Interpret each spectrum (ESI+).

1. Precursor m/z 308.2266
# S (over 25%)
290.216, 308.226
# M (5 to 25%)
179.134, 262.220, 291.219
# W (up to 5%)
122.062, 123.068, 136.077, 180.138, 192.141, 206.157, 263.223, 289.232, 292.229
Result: Neutral losses: H2O to 290.216, CH2O2 to 262.220. Formula candidates: C15H34NO3S+, score 0.10. Elutes at 4.2 min.

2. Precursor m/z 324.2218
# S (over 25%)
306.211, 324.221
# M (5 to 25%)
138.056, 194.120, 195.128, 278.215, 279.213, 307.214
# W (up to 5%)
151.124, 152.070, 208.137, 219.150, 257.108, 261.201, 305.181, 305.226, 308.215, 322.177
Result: Neutral losses: H2O to 306.211, CH2O2 to 278.215. Formula candidates: C15H34NO4S+, score 0.13. Elutes at 4.2 min.

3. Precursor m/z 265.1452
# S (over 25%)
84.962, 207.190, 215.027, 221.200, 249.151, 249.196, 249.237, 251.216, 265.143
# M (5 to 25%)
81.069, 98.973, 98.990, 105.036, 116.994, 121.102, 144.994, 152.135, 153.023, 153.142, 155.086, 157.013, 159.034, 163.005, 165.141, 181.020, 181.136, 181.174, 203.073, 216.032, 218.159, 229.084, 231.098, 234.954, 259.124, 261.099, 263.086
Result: Best ion formula, uncertain: C15H21O4+. This scan alone may not settle the call. Some main peaks are unassigned, so the spectrum may be mixed. Elutes at 4.3 min.

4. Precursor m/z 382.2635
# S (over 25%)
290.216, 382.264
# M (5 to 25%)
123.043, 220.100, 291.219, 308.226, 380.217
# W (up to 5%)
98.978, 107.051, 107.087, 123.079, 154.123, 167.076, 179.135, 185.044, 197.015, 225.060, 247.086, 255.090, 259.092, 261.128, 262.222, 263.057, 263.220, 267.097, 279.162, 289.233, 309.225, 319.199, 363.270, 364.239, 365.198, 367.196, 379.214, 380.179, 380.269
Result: Best ion formula, uncertain: C21H36NO5+. This scan alone may not settle the call. Elutes at 4.1 min.

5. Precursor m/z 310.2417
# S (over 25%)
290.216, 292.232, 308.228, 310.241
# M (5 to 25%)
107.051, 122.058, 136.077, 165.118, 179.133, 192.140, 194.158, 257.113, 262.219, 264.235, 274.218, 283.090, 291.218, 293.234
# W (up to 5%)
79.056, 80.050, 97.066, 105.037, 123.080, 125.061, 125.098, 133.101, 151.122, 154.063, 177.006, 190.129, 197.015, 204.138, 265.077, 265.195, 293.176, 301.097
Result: Neutral losses: H2O to 292.232, CH2O2 to 264.235. Elutes at 4.1 min.

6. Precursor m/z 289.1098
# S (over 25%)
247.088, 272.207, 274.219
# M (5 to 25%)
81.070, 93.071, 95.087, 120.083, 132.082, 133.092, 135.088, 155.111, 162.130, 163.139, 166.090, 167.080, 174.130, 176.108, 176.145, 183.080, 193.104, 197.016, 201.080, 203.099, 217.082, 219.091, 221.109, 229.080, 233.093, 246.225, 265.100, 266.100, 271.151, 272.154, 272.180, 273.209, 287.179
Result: Fragments with one fitting formula: 95.087 C7H11+, 93.071 C7H9+. Elutes at 4.2 min.

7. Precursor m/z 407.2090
# S (over 25%)
251.128, 405.194, 405.230, 407.209 [C20H32NaO7+ (precursor)]
# M (5 to 25%)
107.050 [C7H7O+], 109.103 [C8H13+], 233.116, 237.163, 247.090, 252.132, 253.141, 255.090, 265.146 [C15H21O4+], 273.104, 293.141 [C16H21O5+], 309.171, 359.201, 369.191, 389.197 [C20H30NaO6+ loss of H2O]
# W (up to 5%)
105.035 [C7H5O+], 105.072, 125.096 [C8H13O+], 203.065, 207.101, 208.107, 219.153, 233.083, 233.170, 237.105, 245.143, 275.130, 291.160, 292.163, 345.153, 391.216, 404.253
Result: Best ion formula, uncertain: C20H32NaO7+. This scan alone may not settle the call. (p = 0.65). Elutes at 4.2 min.

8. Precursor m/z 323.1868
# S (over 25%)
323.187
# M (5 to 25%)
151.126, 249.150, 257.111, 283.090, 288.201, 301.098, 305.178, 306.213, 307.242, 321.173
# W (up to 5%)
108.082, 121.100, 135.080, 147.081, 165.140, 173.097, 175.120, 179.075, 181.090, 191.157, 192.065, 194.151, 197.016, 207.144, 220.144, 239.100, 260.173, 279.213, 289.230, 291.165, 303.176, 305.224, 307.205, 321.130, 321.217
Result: Neutral losses: H2O to 305.178. Fragments with one fitting formula: 165.140 C10H17N2+, 108.082 C7H10N+. Elutes at 4.1 min.

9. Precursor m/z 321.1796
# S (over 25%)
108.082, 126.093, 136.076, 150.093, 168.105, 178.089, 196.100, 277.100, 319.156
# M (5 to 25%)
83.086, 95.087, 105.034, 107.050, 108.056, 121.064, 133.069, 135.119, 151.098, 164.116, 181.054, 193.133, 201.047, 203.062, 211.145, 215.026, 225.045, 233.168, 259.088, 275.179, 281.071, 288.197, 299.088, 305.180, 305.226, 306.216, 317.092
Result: Fragments with one fitting formula: 108.082 C7H10N+, 95.087 C7H11+, 83.086 C6H11+. Elutes at 3.9 min.

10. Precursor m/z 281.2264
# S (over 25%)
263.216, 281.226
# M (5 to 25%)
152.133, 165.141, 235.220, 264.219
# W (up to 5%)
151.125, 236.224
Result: Neutral losses: H2O to 263.216, CH2O2 to 235.220. Elutes at 4.1 min.

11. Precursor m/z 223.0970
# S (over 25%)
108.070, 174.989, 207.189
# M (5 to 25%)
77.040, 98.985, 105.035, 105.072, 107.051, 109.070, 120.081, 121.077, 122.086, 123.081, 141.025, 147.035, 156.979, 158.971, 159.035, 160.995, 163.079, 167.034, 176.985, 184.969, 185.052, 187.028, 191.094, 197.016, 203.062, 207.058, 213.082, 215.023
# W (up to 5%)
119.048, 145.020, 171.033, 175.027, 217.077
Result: Best ion formula, uncertain: C12H15O4+. Some main peaks are unassigned, so the spectrum may be mixed. Elutes at 3.9 min.

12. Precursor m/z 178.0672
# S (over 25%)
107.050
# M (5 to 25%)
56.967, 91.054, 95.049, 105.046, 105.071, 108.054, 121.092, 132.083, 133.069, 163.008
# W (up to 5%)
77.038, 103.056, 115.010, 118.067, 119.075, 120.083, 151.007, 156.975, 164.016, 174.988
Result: Formula candidates: C10H9FNO+, score 0.17. Elutes at 3.9 min.

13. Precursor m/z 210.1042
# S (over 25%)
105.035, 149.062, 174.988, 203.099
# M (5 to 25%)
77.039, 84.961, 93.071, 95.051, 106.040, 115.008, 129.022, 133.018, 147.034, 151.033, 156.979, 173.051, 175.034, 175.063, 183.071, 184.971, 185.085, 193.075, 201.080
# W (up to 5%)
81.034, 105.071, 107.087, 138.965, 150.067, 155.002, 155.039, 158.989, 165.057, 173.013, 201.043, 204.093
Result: Fragments with one fitting formula: 93.071 C7H9+. Elutes at 4.2 min.

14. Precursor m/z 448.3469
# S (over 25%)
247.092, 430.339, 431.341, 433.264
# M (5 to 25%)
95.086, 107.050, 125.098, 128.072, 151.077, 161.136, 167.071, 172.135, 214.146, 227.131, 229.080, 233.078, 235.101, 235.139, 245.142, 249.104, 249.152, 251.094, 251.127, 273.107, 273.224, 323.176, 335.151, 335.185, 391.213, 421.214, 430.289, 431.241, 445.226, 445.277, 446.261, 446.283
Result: Ion formula C27H46NO4+; adduct and structure open. This scan alone may not settle the call. Elutes at 4.2 min.

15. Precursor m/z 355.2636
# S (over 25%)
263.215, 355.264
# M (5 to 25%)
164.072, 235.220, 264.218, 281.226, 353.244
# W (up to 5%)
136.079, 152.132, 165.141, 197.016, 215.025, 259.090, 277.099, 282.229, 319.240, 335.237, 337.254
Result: Formula candidates: C19H35N2O4+, score 0.09. Elutes at 3.9 min.

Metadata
Organism: Homo sapiens
Acquired on: impact
Material: Stool
Method: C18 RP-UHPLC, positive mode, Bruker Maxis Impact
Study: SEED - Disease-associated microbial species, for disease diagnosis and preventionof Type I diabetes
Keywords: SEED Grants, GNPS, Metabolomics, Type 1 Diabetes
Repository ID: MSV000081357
